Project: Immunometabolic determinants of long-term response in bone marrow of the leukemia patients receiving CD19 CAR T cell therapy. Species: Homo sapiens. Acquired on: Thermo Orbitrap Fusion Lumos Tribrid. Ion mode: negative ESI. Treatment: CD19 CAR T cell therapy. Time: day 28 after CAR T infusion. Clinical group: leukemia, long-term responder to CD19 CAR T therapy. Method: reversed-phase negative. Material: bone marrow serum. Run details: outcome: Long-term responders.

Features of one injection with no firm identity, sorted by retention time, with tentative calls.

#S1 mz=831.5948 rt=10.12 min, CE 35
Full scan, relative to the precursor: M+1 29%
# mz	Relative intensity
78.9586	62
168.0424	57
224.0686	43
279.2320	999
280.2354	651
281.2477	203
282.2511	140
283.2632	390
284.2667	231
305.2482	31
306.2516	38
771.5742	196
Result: Ion formula probably C45H85NO10P-.

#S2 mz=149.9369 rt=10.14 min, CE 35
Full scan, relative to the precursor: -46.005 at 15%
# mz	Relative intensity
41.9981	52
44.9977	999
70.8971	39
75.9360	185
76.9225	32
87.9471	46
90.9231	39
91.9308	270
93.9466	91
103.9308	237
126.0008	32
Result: Reads as inorganic or metal-containing ion.

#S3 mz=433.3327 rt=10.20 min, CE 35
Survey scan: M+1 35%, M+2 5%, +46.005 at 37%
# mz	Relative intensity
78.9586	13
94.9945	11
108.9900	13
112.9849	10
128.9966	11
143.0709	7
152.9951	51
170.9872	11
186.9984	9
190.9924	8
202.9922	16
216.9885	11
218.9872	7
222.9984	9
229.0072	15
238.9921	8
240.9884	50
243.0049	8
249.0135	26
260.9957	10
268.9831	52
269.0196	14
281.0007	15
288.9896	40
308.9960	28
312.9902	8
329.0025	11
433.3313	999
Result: Ion formula probably C27H45O4-. Another ion of the same compound would help confirm this.

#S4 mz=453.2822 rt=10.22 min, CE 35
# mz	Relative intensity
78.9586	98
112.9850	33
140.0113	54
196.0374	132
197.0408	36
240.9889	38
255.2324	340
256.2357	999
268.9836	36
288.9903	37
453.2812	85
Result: Composition C21H43NO7P-; not identified further. The selected precursor is its M+1 isotope peak. The spectrum may be mixed.

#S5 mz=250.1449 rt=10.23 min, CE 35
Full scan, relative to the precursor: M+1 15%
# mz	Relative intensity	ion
45.9930	42
76.9699	5
92.9952	8
94.9933	5
116.9953	17
136.8943	7
182.9867	5
205.1229	12	C13H17O2-
220.1465	7
234.1131	22	C13H16NO3-
235.1210	19	C13H17NO3-•
250.1443	999	C14H20NO3- (precursor)
Result: [M-H]- of C14H21NO3; best candidate, uncertain: 2,6-Di-tert-butyl-4-nitrophenol, CC(C)(C)c1cc([N+](=O)[O-])cc(C(C)(C)C)c1O.
Candidates for C14H21NO3 [M-H]-, with the chance of each: 2,6-Di-tert-butyl-4-nitrophenol, CC(C)(C)c1cc([N+](=O)[O-])cc(C(C)(C)C)c1O, p=0.60; 2,4-di-tert-butyl-6-nitrophenol, CC(C)(C)c1cc([N+](=O)[O-])c(O)c(C(C)(C)C)c1, p=0.09; other, p=0.31

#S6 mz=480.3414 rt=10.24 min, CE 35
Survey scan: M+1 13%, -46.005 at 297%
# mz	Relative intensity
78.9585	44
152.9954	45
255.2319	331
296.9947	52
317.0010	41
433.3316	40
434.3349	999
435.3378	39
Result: Composition C28H47O6-; not identified further. The selected precursor is its M+1 isotope peak.

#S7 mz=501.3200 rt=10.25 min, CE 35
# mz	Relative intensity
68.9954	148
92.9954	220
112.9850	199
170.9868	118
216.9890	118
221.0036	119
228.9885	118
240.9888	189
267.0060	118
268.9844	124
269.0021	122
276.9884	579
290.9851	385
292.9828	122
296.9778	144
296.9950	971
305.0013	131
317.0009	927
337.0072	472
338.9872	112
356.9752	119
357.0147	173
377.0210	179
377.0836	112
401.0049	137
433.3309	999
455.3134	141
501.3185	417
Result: Composition C28H46NaO6-; not identified further. Another ion of the same compound would help confirm this. Much of the strong signal is not assigned to this ion. The spectrum may be mixed.

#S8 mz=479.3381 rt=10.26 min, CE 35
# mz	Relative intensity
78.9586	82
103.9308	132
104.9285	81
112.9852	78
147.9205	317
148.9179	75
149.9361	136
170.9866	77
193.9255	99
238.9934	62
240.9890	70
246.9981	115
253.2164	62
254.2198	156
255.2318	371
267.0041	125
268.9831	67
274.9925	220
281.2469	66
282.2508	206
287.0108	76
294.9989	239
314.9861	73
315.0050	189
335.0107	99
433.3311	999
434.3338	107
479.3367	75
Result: Composition C28H47O6-; not identified further. Much of the strong signal is not assigned to this ion. The spectrum may be mixed.
